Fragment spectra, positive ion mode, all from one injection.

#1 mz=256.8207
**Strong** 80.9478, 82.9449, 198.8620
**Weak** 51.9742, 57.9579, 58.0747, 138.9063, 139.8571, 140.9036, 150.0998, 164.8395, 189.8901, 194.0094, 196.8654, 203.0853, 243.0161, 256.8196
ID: Likely inorganic or metal-containing ion. Estimated probability 0.80. The spectrum may be mixed. RT = 1.7 min Collision energy 21.

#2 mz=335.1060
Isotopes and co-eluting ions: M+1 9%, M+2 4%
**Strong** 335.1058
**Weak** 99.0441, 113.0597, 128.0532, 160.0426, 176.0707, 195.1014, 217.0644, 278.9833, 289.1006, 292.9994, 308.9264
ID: Tentatively Penicillin G, CC1(C)SC2C(NC(=O)Cc3ccccc3)C(=O)N2C1C(=O)O or a related isomer (C16H18N2O4S, [M+H]+). Estimated probability 0.51. RT = 1.7 min Collision energy 21.
Annotated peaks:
99.0441 C5H7O2+
113.0597 C6H9O2+
128.0532 C6H10NS+
160.0426 C6H10NO2S+
176.0707 C10H10NO2+
195.1014 C11H15O3+
217.0644 C8H13N2O3S+
289.1006 C15H17N2O2S+
335.1058 precursor
Chance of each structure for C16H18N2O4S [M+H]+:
0.46 Penicillin G, CC1(C)SC2C(NC(=O)Cc3ccccc3)C(=O)N2C1C(=O)O
0.54 something else

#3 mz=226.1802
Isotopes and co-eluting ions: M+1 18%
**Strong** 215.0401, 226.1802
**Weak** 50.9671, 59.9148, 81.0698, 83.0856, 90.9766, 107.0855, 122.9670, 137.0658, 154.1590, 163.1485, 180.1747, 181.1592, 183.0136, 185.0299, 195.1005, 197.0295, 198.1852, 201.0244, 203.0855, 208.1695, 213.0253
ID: Best ion formula, uncertain: C13H24NO2+. This spectrum alone may not be enough to confirm it. RT = 1.8 min Collision energy 21.

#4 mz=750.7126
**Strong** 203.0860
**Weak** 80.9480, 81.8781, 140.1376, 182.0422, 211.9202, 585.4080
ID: Tentative formulas, best first: C51H92NO2+, score 0.26. RT = 1.8 min Collision energy 21.

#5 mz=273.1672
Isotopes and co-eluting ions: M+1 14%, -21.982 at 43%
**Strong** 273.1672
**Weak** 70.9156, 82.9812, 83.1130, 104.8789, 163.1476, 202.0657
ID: Composition C12H26NaO5+; not identified further. Another ion of the same compound would help confirm this. RT = 1.8 min Collision energy 21.

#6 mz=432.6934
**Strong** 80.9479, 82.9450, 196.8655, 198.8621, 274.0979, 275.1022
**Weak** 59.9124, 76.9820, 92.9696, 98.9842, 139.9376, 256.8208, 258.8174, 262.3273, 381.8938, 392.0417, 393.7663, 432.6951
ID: Likely inorganic or metal-containing ion. Estimated probability 0.80. The spectrum may be mixed. RT = 1.8 min Collision energy 21.

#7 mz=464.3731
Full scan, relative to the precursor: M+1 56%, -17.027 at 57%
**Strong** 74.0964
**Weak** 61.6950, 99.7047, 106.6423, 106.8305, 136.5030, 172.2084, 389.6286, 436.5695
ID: Composition C28H50NO4+; not identified further. This scan alone may not settle the call. Some main peaks are unassigned, so the spectrum may be mixed. RT = 1.8 min Collision energy 21.

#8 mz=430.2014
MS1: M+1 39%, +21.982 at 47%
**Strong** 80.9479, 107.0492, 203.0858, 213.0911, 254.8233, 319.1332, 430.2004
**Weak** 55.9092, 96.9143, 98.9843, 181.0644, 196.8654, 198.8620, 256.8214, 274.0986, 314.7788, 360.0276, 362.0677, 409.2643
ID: Best ion formula, uncertain: C27H28NO4+. Estimated probability 0.51. RT = 1.9 min Collision energy 21.
Annotated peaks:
107.0492 C7H7O+
181.0644 C13H9O+
203.0858 C16H11+
213.0911 C14H13O2+
274.0986 C19H14O2+•
319.1332 C21H19O3+
430.2004 precursor

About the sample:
Sample origin: Homo sapiens; human cytomegalovirus
Acquired on: Thermo Orbitrap Exploris 240
Treatment: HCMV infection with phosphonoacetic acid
Dose: 100 ug/mL
Time: 72 hours post infection
Material: cultured primary fibroblast cells
Method: positive mode, reversed phase C18
Strain: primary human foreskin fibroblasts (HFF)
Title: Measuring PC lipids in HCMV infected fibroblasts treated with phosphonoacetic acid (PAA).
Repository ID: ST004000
